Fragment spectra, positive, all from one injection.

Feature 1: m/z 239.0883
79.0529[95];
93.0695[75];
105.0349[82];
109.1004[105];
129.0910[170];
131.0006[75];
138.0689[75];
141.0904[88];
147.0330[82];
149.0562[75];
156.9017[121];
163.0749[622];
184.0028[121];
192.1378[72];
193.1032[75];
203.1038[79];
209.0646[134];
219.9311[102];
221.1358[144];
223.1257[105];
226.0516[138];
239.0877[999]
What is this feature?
Fragments with one fitting formula: 129.0910 C7H13O2+, 109.1004 C8H13+, 93.0695 C7H9+. RT = 123 s

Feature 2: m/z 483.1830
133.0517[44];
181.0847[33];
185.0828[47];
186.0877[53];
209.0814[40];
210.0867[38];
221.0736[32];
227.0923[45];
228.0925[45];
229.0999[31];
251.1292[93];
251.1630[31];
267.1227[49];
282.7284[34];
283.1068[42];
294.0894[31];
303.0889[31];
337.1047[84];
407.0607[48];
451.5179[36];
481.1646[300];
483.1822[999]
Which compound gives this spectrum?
Formula candidates: C23H32KN4O3S+ 0.71. The first would be C23H32N4O3S as [M+K]+. If C23H32KN4O3S+: main product ions: 337.1047 C16H18KN4O2+, 283.1068 C16H15N2O3+, 251.1292 C15H15N4+, 228.0925 C8H19KN3S+, 227.0923 C12H11N4O+, 210.0867 C9H12N3O3+, 209.0814 C12H9N4+, 186.0877 C7H12N3O3+, 185.0828 C10H9N4+, 181.0847 C6H14KN4+, 133.0517 C6H5N4+. RT = 124 s

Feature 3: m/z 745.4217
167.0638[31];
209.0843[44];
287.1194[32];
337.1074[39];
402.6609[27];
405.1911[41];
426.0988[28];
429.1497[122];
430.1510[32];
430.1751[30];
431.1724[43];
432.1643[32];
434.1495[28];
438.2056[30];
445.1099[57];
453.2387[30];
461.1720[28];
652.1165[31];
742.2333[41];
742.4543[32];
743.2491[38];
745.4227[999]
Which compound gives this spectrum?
Ion formula probably C32H66NaO17+. Another ion of the same compound would help confirm this. RT = 181 s

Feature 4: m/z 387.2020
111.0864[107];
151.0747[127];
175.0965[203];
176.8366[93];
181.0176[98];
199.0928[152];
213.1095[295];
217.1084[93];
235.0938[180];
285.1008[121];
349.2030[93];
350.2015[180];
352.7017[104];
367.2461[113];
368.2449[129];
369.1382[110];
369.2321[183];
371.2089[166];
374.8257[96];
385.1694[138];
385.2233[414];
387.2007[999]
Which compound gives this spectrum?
Unknown. RT = 224 s

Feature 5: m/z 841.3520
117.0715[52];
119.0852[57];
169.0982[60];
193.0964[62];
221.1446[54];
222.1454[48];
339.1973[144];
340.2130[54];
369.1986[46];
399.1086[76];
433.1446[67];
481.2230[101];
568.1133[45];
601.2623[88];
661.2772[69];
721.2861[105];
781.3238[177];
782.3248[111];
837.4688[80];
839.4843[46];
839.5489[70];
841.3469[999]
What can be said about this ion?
Ion formula probably C38H58NaO19+. This scan alone may not settle the call. Estimated probability 0.82. RT = 299 s.
Fragment ions: 119.0852 = C9H11+; 481.2230 = C19H38NaO12+; 601.2623 = C30H42NaO11+; 781.3238 = C36H54NaO17+ (loss of C2H4O2); 841.3469 = C38H58NaO19+ precursor

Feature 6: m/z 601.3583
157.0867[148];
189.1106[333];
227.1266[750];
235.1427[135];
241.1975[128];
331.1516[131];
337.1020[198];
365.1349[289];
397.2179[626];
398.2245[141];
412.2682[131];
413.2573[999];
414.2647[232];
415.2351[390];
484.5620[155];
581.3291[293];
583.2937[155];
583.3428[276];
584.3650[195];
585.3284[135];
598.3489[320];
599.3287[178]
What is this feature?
Fragments with one fitting formula: 157.0867 C8H13O3+. RT = 329 s

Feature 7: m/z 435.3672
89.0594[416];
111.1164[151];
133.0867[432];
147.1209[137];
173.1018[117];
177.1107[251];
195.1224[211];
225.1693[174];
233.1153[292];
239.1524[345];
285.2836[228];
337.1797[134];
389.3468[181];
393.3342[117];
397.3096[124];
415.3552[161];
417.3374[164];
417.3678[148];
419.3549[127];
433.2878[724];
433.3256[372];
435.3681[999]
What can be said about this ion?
Fragments with one fitting formula: 133.0867 C6H13O3+, 111.1164 C8H15+, 89.0594 C4H9O2+. Commonly read as 133.0867 (polyethylene glycol unit), 89.0594 (polyethylene glycol unit), though other structures fit. RT = 436 s

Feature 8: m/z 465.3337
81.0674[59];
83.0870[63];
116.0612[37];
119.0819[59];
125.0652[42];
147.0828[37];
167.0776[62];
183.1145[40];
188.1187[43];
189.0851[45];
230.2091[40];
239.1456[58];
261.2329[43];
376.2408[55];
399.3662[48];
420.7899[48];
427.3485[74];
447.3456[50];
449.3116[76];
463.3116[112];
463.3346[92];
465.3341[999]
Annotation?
Composition C29H46NaO3+; not identified further. Another ion of the same compound would help confirm this. RT = 464 s

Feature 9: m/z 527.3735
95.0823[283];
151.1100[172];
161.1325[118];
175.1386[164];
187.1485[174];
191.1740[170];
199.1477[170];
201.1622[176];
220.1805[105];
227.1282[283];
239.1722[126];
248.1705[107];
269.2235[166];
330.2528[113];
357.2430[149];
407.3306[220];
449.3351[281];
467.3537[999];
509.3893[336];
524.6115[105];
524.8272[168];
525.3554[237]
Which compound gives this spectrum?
C33H51O5+; most likely C33H50O5 as [M+H]+. No structure assigned. RT = 469 s

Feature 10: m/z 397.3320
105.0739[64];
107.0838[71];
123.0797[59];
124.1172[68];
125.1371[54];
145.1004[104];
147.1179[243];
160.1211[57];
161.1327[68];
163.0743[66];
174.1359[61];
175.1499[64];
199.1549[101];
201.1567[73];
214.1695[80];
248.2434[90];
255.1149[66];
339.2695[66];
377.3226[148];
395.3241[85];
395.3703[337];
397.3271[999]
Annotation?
Fragments with one fitting formula: 161.1327 C12H17+, 145.1004 C11H13+. RT = 478 s

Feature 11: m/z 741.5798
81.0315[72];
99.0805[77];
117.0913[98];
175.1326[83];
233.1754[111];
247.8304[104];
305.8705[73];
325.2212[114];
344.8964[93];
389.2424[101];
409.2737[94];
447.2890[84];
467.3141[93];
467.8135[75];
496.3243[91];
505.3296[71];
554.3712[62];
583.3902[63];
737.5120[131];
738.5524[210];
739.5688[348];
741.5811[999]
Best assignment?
Fragments with one fitting formula: 117.0913 C6H13O2+, 99.0805 C6H11O+. RT = 530 s

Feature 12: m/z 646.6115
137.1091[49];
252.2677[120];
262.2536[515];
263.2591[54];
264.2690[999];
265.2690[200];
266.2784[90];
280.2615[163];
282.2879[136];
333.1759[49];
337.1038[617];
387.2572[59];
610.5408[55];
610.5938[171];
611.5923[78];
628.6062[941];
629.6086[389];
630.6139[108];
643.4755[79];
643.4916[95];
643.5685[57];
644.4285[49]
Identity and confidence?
C42H80NO3+; most likely C42H79NO3 as [M+H]+. No structure assigned. This scan alone may not settle the call. Estimated probability 0.73. RT = 565 s.
Fragment ions: 252.2677 = C17H34N+; 262.2536 = C18H32N+; 264.2690 = C18H34N+; 610.5938 = C42H76NO+ (loss of 2 H2O)

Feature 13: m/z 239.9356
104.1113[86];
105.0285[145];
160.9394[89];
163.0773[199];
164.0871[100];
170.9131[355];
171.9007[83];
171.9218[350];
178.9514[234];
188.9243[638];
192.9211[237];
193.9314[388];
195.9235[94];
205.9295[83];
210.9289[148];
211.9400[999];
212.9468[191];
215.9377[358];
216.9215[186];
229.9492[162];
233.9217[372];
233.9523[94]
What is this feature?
Reads as inorganic or metal-containing ion. Estimated probability 0.65. RT = 675 s

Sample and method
Organism: Homo sapiens
MS platform: maXis
This injection: material: feces
Study: Danone fermentation study
